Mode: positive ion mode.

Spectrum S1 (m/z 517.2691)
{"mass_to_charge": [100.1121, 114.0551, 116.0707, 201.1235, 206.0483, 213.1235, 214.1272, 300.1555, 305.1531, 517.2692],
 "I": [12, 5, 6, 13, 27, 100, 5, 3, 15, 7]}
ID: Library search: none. Formula candidates: C23H41N4O7S+ (100% of fragment height). Low-mass fragments fit 116.0707 C5H10NO2+, 114.0551 C5H8NO2+, 100.1121 C6H14N+. Retention time: 143 s.

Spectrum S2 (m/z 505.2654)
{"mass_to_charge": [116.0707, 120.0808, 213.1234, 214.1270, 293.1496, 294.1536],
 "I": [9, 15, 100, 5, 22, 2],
 "ion": ["C5H10NO2+", "C8H10N+", "C10H17N2O3+", "", "C15H21N2O4+", ""]}
ID: Best ion formula, uncertain: C25H37N4O7+. Retention time: 144 s.
Chance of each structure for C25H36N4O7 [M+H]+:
  CC(C)(O)C(NC(=O)C(O)C(N)Cc1ccccc1)C(=O)N1CCCC1C(=O)N1CCCC1C(=O)O (in silico), p=0.06
  CC(CO)C(NC(=O)C(O)C(N)Cc1ccccc1)C(=O)N1CCCC1C(=O)N1CCCC1C(=O)O (in silico), p=0.04
  something else, p=0.90

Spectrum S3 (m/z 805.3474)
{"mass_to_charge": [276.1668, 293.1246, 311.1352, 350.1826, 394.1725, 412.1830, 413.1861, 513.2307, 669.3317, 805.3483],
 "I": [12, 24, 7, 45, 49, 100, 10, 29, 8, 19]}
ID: [M+H]+ of C34H48N10O13; a weak lead is Dibenarthin, CC(O)C(NC(=O)C(CCCNC(=N)N)NC(=O)c1cccc(O)c1O)C(=O)OC(C)C(NC(=O)C(CCCNC(=N)N)NC(=O)c1cccc(O)c1O)C(=O)O or something close to it. Class: Carboxylic acids and derivatives. Retention time: 142 s.
Chance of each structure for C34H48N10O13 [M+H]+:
  Dibenarthin, CC(O)C(NC(=O)C(CCCNC(=N)N)NC(=O)c1cccc(O)c1O)C(=O)OC(C)C(NC(=O)C(CCCNC(=N)N)NC(=O)c1cccc(O)c1O)C(=O)O, p=0.37
  something else, p=0.63

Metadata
Organism or sample type: Streptomyces sp.
Instrument: Q Exactive
Sample metadata: medium: ISP-2 agar; material: culture extract; time: 14 days; method: C18 reversed phase, positive mode DDA, Q Exactive; extract: methanol
Project: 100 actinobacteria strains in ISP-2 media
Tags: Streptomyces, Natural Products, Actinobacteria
